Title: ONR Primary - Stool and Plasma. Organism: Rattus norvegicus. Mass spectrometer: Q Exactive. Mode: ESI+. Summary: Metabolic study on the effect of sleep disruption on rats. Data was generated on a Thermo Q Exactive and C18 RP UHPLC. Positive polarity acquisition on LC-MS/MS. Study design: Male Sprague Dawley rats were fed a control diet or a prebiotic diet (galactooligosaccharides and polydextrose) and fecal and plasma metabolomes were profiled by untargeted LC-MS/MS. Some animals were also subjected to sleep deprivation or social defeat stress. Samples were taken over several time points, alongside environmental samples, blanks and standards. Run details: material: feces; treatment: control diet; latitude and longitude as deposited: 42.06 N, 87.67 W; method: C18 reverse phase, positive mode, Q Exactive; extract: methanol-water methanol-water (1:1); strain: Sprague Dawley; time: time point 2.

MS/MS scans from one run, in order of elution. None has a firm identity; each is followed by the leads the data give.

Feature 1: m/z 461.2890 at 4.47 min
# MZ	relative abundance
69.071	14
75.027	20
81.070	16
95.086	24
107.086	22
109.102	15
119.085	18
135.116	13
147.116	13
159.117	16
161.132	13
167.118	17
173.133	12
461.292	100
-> Ion formula probably C27H41O6+.
Fragment ions: 69.071 C5H9+; 81.070 C6H9+; 95.086 C7H11+; 107.086 C8H11+; 109.102 C8H13+; 119.085 C9H11+; 135.116 C10H15+; 147.116 C11H15+; 159.117 C12H15+; 161.132 C12H17+; 173.133 C13H17+; 461.292 C27H41O6+ (precursor)
Structure candidates for C27H40O6 [M+H]+, most likely first: 0.22 petrosaspongiolide m, CC(=O)OC1OC(C2=CC(=O)OC2O)CC2C1CCC1C2(C)CCC2C(C)(C)CCCC21C; 0.08 CC(=O)OC(CC1C2(CCC3C4(C)CCCC(C)(C)C4CCC13C)CO2)C1=CC(=O)OC1O; 0.03 CC(=O)OC1OC(=O)C=C1C1CC2C(O)(CCC3C4(C)CCCC(C)(C)C4CCC23C)CO1; 0.67 none of these

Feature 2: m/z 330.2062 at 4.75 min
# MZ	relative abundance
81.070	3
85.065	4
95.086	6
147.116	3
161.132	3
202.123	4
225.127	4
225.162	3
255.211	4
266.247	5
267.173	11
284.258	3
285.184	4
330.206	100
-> C20H28NO3+; most likely C20H27NO3 as [M+H]+. No structure assigned.
Fragment ions: 81.070 C6H9+; 85.065 C5H9O+; 95.086 C7H11+; 147.116 C11H15+ (C9H13NO3 lost); 161.132 C12H17+ (C8H11NO3 lost); 202.123 C13H16NO+ (C7H12O2 lost); 225.127 C16H17O+ (C4H11NO2 lost); 255.211 C19H27+ (CHNO3 lost); 330.206 C20H28NO3+ (precursor)
Structure candidates, most likely first: 0.28 Trilostane, CC12CCC3C(CCC45OC4C(O)=C(C#N)CC35C)C1CCC2O as [M+H]+; 0.05 Triptophenolide, CC(C)c1ccc2c(c1O)CCC1C3=C(CCC21C)C(=O)OC3 as [M+NH4]+; 0.05 CC(C)c1ccc2c(c1)NC(=O)CC1C(C)(C(=O)O)CCCC21C as [M+H]+; 0.04 CC(C)c1ccc2c(c1)C(=O)CC1C23CCC(OC3=O)C1(C)C as [M+NH4]+; 0.58 none of these

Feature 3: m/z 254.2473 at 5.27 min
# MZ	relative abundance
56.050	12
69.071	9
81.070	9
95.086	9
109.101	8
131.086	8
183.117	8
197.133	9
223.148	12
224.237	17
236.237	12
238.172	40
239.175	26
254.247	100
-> The ion is C16H32NO+.

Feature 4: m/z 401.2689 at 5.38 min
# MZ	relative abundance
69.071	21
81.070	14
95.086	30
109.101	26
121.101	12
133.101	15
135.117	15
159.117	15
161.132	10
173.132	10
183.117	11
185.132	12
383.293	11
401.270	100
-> Ion formula probably C25H37O4+.
Fragment ions: 69.071 C5H9+; 81.070 C6H9+; 95.086 C7H11+; 109.101 C8H13+; 121.101 C9H13+; 133.101 C10H13+; 135.117 C10H15+; 159.117 C12H15+; 161.132 C12H17+; 173.132 C13H17+; 183.117 C14H15+; 185.132 C14H17+; 401.270 C25H37O4+ (precursor)
Structure candidates, most likely first: 0.09 5-Alpha-Pregnane-3-Beta-Ol-Hemisuccinate, CC(=O)C1CCC2C3CCC4CC(OC(=O)CCC(=O)O)CCC4(C)C3CCC12C as [M+H-H2O]+; 0.03 cacospongionolide B, C=C1CCCC2C1(C)CCC(C)C2(C)CCC1=CCC(C2=CC(=O)OC2O)OC1 as [M+H]+; 0.88 none of these

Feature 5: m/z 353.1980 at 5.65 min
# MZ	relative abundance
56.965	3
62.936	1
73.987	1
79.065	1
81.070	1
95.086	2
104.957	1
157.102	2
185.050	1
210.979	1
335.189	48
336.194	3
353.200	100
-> Losses from the precursor: H2O to 335.189. Formula candidates: C19H30ClN2O2+ (score 0.26, explains 52%); C18H30N2O3P+ (score 0.14, explains 52%).

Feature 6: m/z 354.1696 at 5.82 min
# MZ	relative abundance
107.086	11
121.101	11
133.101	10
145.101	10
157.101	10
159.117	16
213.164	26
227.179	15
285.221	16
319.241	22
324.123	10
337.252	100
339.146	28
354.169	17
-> Ion formula probably C21H24NO4+. Some main peaks are unassigned, so the spectrum may be mixed.

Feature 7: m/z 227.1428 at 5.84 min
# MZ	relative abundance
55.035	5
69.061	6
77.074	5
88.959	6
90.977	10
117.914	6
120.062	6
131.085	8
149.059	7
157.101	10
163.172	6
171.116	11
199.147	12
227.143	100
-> Ion formula probably C16H19O+.

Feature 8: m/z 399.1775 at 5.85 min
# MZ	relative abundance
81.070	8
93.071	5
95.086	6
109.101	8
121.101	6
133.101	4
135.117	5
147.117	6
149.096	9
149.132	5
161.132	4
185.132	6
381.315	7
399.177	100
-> Ion formula probably C21H28NaO6+.
Fragment ions: 81.070 C6H9+; 93.071 C7H9+; 95.086 C7H11+; 109.101 C8H13+; 121.101 C9H13+; 133.101 C10H13+; 135.117 C10H15+; 147.117 C11H15+; 149.096 C10H13O+; 149.132 C11H17+; 161.132 C12H17+; 185.132 C14H17+; 399.177 C21H28NaO6+ (precursor)

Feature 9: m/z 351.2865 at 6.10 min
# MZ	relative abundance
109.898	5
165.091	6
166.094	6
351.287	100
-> Ion formula probably C20H40NaO3+.

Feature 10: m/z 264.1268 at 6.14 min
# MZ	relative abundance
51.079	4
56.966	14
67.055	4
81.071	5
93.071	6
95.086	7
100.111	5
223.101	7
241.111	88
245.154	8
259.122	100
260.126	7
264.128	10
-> Small ions: 95.086 C7H11+, 93.071 C7H9+.

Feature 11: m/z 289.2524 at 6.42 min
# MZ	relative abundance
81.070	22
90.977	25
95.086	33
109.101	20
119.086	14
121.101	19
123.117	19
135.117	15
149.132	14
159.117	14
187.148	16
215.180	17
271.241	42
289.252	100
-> The ion is C20H33O+.
Fragment ions: 81.070 C6H9+; 95.086 C7H11+ (C13H22O lost); 109.101 C8H13+ (C12H20O lost); 119.086 C9H11+ (C11H22O lost); 121.101 C9H13+ (C11H20O lost); 123.117 C9H15+ (C11H18O lost); 135.117 C10H15+ (C10H18O lost); 149.132 C11H17+ (C9H16O lost); 159.117 C12H15+ (C8H18O lost); 187.148 C14H19+ (C6H14O lost); 215.180 C16H23+ (C4H10O lost); 289.252 C20H33O+ (precursor)

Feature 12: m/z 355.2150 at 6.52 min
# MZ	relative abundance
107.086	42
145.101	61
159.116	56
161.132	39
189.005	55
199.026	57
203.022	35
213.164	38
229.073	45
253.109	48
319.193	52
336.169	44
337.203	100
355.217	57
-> Losses from the precursor: 2 H2O to 319.193. Small ions: 161.132 C12H17+, 159.116 C12H15+, 145.101 C11H13+, 107.086 C8H11+.

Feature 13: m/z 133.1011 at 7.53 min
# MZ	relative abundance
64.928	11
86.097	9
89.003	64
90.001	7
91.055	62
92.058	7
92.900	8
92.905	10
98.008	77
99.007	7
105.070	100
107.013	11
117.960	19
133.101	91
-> The ion is C10H13+.
